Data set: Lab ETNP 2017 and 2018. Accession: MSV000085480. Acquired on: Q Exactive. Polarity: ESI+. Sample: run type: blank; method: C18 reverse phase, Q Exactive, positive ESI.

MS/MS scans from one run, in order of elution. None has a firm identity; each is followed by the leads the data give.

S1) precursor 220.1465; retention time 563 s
220.1469 (100, precursor), 149.1327 (43), 83.0858 (38, C6H11+), 167.1433 (23), 184.1699 (19, C11H22NO+ loss of HCl), 100.0758 (14, C5H10NO+), 111.0806 (13, C7H11O+), 107.0857 (13, C8H11+), 93.0700 (13, C7H9+), 114.0915 (13, C6H12NO+), 97.0650 (12, C6H9O+), 121.1013 (10), 81.0702 (10, C6H9+), 95.0857 (9, C7H11+), 97.1013 (8, C7H13+), 86.0603 (8, C4H8NO+), 109.1014 (8, C8H13+), 125.1327 (6, C9H17+ loss of C2H6ClNO), 128.1072 (6, C7H14NO+ loss of C4H9Cl), 125.0964 (5), 88.0759 (4, C4H10NO+), 123.1172 (3, C9H15+ loss of C2H8ClNO)
Annotation?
Tentative composition C11H23ClNO+. Confidence 0.78.

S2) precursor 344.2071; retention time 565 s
113.0598 (100, C6H9O2+), 201.1124 (81, C10H17O4+), 277.1803 (57), 99.0442 (31, C5H7O2+), 173.1178 (28, C9H17O3+), 183.1019 (23, C10H15O3+), 291.1960 (18), 309.2065 (15), 249.1853 (15, C16H25O2+ loss of CH5NO4), 281.1761 (14), 95.0856 (13, C7H11+), 295.1911 (13), 109.1014 (13, C8H13+), 259.1698 (13), 327.2183 (12), 231.1750 (12, C16H23O+), 235.1699 (11, C15H23O2+), 183.1384 (11, C11H19O2+), 145.0862 (9, C7H13O3+), 155.1067 (8, C9H15O2+), 81.0701 (8, C6H9+), 165.0915 (7, C10H13O2+)
Best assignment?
Tentative composition C17H30NO6+. Confidence 0.65.

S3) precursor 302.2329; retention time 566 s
113.0598 (100, C6H9O2+), 114.0632 (64), 189.1640 (23, C14H21+), 267.1959 (20, C16H27O3+ loss of H2O + NH3), 95.0856 (8, C7H11+), 239.2009 (7, C15H27O2+ loss of CH5NO2), 207.1747 (7, C14H23O+ loss of C2H9NO3), 111.0806 (7, C7H11O+), 235.1696 (7, C15H23O2+ loss of CH9NO2), 109.1014 (6, C8H13+), 253.1801 (6, C15H25O3+ loss of CH7NO), 81.0701 (5, C6H9+), 125.0963 (5, C8H13O+), 107.0857 (5, C8H11+), 203.1278 (4, C10H19O4+ loss of C6H13N), 158.1178 (4, C8H16NO2+), 189.1127 (4), 133.1013 (3), 118.0500 (3), 249.1853 (3), 97.1013 (3), 149.1327 (3)
Identity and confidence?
C16H32NO4+; most likely C16H28O4 as [M+NH4]+. No structure assigned. Confidence 0.83.

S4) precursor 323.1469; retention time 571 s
323.1469 (100, precursor), 251.1256 (16, C12H20NaO4+ loss of C3H4O2), 105.0336 (12, C7H5O+), 305.2116 (9), 95.0856 (6, C7H11+), 287.2009 (4), 95.0493 (4, C6H7O+), 81.0701 (3, C6H9+), 263.1661 (3), 121.1014 (3, C9H13+), 119.0856 (3, C9H11+), 133.1013 (3, C10H13+), 107.0857 (3, C8H11+), 131.0854 (3, C10H11+), 305.1751 (3), 113.0964 (3, C7H13O+), 263.1995 (3), 109.1014 (3, C8H13+), 145.1009 (3, C11H13+), 159.1170 (2, C12H15+), 149.0598 (2, C9H9O2+), 93.0701 (2, C7H9+)
What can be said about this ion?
C15H24NaO6+; most likely C15H24O6 as [M+Na]+. No structure assigned. Confidence 0.76.

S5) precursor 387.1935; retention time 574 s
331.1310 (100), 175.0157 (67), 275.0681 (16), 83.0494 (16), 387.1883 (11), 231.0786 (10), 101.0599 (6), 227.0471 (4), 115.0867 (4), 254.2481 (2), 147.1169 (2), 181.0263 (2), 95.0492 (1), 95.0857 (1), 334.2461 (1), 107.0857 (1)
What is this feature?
C21H27N2O5+; most likely C21H26N2O5 as [M+H]+. No structure assigned.

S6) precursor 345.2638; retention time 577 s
277.2166 (100, C18H29O2+ loss of CH8O3), 121.1013 (59, C9H13+), 139.1119 (53, C9H15O+), 113.0962 (53, C7H13O+), 295.2272 (51, C18H31O3+ loss of CH6O2), 309.2426 (46, C19H33O3+ loss of 2 H2O), 95.0856 (44, C7H11+), 101.0598 (42, C5H9O2+), 85.1013 (41, C6H13+), 111.0442 (40, C6H7O2+), 81.0701 (38, C6H9+), 129.0547 (37, C6H9O3+), 107.0856 (29, C8H11+), 93.0700 (28, C7H9+), 147.0653 (28, C6H11O4+), 163.1483 (26, C12H19+), 183.1381 (24, C11H19O2+), 181.1588 (23, C12H21O+), 149.0963 (23, C10H13O+), 147.1170 (23, C11H15+), 165.1276 (22, C11H17O+), 217.1434 (21, C11H21O4+)
Best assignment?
Tentatively the lipid FA 18:1;O3 methyl ester (C19H36O5, [M+H]+). Confidence 0.52.

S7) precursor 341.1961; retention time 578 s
209.1537 (100, C13H21O2+), 195.1017 (91, C11H15O3+), 305.2116 (51), 227.1278 (45, C12H19O4+), 81.0701 (20, C6H9+), 93.0699 (19, C7H9+), 107.0856 (18, C8H11+), 95.0856 (18, C7H11+), 277.2170 (17), 153.0911 (17, C9H13O2+), 323.2251 (17), 121.1013 (16, C9H13+), 109.1013 (14, C8H13+), 135.1169 (13, C10H15+), 149.1326 (12, C11H17+), 225.1124 (12, C12H17O4+), 111.0805 (11, C7H11O+), 97.0649 (11, C6H9O+), 287.2005 (9), 291.1962 (8), 159.1166 (7, C12H15+), 139.0389 (7, C7H7O3+)
What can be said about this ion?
C18H29O6+; most likely C18H28O6 as [M+H]+. No structure assigned. Confidence 0.87.

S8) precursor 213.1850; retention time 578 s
213.1852 (100, precursor), 95.0856 (66, C7H11+), 81.0701 (57, C6H9+), 131.1263 (38), 130.1228 (34), 121.1013 (32), 107.0856 (26, C8H11+), 177.1640 (26, C13H21+ loss of 2 H2O), 135.1169 (25, C10H15+ loss of C3H10O2), 93.0700 (20, C7H9+), 83.0857 (20, C6H11+), 109.1013 (17, C8H13+), 85.0650 (11, C5H9O+), 123.1169 (11, C9H15+ loss of C4H10O2), 97.1013 (11, C7H13+), 137.1327 (10, C10H17+ loss of C3H8O2), 79.0545 (10, C6H7+), 99.0806 (9, C6H11O+), 113.0963 (6, C7H13O+), 88.0759 (5), 149.1326 (5, C11H17+ loss of C2H8O2), 125.0965 (3, C8H13O+ loss of C5H12O)
Identity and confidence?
C13H25O2+; most likely C13H24O2 as [M+H]+. No structure assigned. Confidence 0.89.
